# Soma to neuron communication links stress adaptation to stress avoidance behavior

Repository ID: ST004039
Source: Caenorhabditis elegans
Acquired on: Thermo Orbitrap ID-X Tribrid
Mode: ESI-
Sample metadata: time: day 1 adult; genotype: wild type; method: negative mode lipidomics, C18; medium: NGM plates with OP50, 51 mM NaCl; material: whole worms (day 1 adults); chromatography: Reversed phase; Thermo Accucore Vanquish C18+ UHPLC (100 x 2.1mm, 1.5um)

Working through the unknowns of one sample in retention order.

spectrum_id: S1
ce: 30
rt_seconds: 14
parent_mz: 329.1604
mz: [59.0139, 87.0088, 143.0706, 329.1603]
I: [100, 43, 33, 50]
label: ["C2H3O2-", "C3H3O3-", "C7H11O3- (loss of C9H14O4)", "C16H25O7- (precursor)"]
Call: Tentative composition C16H25O7-. A better scan would help confirm this. Estimated probability 0.85.

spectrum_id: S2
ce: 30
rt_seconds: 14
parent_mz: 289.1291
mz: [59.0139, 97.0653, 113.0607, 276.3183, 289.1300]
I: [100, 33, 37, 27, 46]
label: ["C2H3O2-", "C6H9O- (loss of C7H12O6)", "C6H9O2- (loss of C7H12O5)", null, "C13H21O7- (precursor)"]
Call: Tentative composition C13H21O7-. Estimated probability 0.57.

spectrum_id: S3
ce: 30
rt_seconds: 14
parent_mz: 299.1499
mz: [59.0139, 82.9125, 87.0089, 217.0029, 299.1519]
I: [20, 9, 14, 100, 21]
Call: Tentative composition C15H23O6-. This ion alone may not settle the call. Some main peaks are unassigned, so the spectrum may be mixed. The spectrum may be mixed.

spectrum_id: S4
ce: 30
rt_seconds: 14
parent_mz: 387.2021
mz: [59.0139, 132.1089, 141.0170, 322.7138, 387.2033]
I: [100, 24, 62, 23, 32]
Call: Tentative composition C19H31O8-. The spectrum may be mixed.

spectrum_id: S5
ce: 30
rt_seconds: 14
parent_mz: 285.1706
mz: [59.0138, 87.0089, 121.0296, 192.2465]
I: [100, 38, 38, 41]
label: ["C2H3O2-", "C3H3O3- (loss of C12H22O2)", "C7H5O2- (loss of C8H20O3)", null]
Call: Tentative composition C15H25O5-. Estimated probability 0.85. The spectrum may be mixed.

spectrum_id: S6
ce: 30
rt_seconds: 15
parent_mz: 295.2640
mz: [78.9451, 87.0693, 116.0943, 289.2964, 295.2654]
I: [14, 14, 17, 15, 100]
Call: Tentative composition C19H35O2-. A better scan would help confirm this. The spectrum may be mixed.

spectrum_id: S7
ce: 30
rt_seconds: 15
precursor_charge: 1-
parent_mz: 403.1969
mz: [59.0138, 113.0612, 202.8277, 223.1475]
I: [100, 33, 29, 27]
label: ["C2H3O2-", "C6H9O2-", null, null]
Call: Tentative composition C19H31O9-. Estimated probability 0.79.

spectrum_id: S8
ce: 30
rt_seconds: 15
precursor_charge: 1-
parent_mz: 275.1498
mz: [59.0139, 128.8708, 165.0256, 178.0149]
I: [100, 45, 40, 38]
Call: Tentative composition C13H23O6-. Some main peaks are unassigned, so the spectrum may be mixed.

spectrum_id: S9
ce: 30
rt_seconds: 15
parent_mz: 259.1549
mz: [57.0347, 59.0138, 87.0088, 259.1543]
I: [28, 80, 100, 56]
label: ["C3H5O-", "C2H3O2-", "C3H3O3- (loss of C10H20O2)", "C13H23O5- (precursor)"]
Call: Likely formula C12H22O3 ([M+HCOO]-, ion C13H23O5-). Estimated probability 0.74. The spectrum may be mixed.

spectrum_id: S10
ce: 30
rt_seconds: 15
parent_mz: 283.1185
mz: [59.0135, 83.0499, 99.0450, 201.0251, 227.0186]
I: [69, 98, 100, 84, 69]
label: ["C2H3O2-", "C5H7O-", "C5H7O2- (loss of C9H12O4)", null, null]
Call: Ion formula C14H19O6-; adduct and structure open. A better scan would help confirm this. Estimated probability 0.95. The spectrum may be mixed.

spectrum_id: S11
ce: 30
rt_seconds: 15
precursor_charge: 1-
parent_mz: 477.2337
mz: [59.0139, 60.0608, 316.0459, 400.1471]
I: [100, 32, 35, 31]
label: ["C2H3O2-", null, null, null]
Call: Ion formula C22H37O11-; adduct and structure open. A better scan would help confirm this. Estimated probability 0.92.

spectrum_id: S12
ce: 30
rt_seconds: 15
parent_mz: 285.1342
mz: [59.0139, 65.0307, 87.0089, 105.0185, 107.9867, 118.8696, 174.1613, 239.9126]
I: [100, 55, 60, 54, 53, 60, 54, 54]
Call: Tentative composition C14H21O6-. The spectrum may be mixed.

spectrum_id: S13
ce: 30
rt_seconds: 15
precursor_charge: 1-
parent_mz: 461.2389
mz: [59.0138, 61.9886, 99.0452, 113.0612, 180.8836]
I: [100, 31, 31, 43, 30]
label: ["C2H3O2-", null, "C5H7O2-", "C6H9O2-", null]
Call: Tentative composition C22H37O10-. A better scan would help confirm this. Estimated probability 0.89. The spectrum may be mixed.

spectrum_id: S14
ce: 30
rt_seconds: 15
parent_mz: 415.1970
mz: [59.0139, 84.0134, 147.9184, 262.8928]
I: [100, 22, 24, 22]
label: ["C2H3O2-", null, null, null]
Call: Ion formula C20H31O9-; adduct and structure open. A better scan would help confirm this. Estimated probability 0.94. The spectrum may be mixed.

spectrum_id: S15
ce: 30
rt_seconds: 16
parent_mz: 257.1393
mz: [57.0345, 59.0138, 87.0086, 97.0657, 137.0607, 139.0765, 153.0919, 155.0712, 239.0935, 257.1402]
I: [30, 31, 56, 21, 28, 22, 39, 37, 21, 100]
label: ["C3H5O-", "C2H3O2- (loss of C11H18O3)", "C3H3O3- (loss of C10H18O2)", "C6H9O- (loss of C7H12O4)", "C8H9O2- (loss of C5H12O3)", "C8H11O2- (loss of C5H10O3)", "C9H13O2- (loss of C4H8O3)", "C8H11O3- (loss of C5H10O2)", null, "C13H21O5- (precursor)"]
Call: Likely formula C13H22O5 ([M-H]-, ion C13H21O5-). Estimated probability 0.71. The spectrum may be mixed.

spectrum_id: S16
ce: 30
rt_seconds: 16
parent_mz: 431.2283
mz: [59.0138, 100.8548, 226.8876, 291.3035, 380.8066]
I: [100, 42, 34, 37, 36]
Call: Tentative composition C21H35O9-. A better scan would help confirm this. Some main peaks are unassigned, so the spectrum may be mixed.

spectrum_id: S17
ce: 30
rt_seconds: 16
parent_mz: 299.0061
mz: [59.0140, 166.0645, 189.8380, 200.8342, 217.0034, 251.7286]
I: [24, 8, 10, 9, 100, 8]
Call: Candidate ion formulas, none certain: C9H4FN4O7- (score 0.12, explains 55%). The spectrum may be mixed.

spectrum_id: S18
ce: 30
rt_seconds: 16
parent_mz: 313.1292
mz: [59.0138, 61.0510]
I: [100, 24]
label: ["C2H3O2-", null]
Call: Tentative composition C15H21O7-. A better scan would help confirm this. Estimated probability 0.88. The spectrum may be mixed.

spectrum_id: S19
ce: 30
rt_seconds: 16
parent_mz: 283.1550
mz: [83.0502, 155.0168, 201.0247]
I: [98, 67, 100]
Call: Ion formula C15H23O5-; adduct and structure open. A better scan would help confirm this. The spectrum may be mixed.

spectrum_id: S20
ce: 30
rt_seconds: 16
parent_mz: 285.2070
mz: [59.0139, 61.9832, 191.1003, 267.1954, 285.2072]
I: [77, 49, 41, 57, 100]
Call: Ion formula C16H29O4-; adduct and structure open. The spectrum may be mixed.

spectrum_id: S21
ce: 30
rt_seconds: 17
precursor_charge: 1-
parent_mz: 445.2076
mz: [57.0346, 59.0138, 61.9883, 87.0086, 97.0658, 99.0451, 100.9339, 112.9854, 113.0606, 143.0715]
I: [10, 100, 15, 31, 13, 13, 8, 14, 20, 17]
label: ["C3H5O-", "C2H3O2-", null, "C3H3O3-", "C6H9O-", "C5H7O2-", null, null, "C6H9O2-", "C7H11O3-"]
Call: Tentative composition C21H33O10-. A better scan would help confirm this. Estimated probability 0.80. The spectrum may be mixed.

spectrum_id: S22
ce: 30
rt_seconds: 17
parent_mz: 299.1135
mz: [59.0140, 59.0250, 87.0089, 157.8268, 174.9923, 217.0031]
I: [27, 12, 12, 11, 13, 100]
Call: Tentative composition C14H19O7-. This ion alone may not settle the call. Some main peaks are unassigned, so the spectrum may be mixed. The spectrum may be mixed.

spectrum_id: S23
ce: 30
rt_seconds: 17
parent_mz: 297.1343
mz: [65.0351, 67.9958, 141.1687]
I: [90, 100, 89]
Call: Tentative composition C15H21O6-. A better scan would help confirm this. The spectrum may be mixed.

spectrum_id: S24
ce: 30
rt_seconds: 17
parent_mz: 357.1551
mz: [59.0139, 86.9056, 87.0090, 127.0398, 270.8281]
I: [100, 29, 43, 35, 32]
label: ["C2H3O2-", null, "C3H3O3-", "C6H7O3-", null]
Call: Ion formula C17H25O8-; adduct and structure open. A better scan would help confirm this. Estimated probability 0.95. The spectrum may be mixed.

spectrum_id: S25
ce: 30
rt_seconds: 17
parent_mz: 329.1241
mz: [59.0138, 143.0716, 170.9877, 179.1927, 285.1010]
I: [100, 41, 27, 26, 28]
label: ["C2H3O2-", "C7H11O3- (loss of C8H10O5)", null, null, null]
Call: Tentative composition C15H21O8-. A better scan would help confirm this. Estimated probability 0.86. The spectrum may be mixed.

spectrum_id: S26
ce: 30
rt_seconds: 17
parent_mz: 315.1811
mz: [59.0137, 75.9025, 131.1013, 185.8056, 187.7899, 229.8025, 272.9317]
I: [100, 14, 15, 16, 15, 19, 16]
label: ["C2H3O2-", null, null, null, null, null, null]
Call: Tentative composition C16H27O6-. Estimated probability 0.64. The spectrum may be mixed.

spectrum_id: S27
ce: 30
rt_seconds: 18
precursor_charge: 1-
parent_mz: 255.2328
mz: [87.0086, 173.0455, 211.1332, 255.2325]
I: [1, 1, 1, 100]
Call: Tentative composition C16H31O2-. A better scan would help confirm this.

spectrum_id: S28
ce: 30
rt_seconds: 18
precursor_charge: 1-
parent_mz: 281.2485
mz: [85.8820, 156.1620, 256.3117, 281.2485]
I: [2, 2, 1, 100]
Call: Tentative composition C18H33O2-. A better scan would help confirm this.

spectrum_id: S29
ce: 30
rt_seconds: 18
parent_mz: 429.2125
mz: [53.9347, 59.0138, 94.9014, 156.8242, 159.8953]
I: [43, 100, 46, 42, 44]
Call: Tentative composition C21H33O9-. A better scan would help confirm this. Some main peaks are unassigned, so the spectrum may be mixed. The spectrum may be mixed.

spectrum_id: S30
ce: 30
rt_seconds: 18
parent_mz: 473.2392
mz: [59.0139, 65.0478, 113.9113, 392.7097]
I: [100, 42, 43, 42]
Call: Tentative composition C23H37O10-. This ion alone may not settle the call. The spectrum may be mixed.
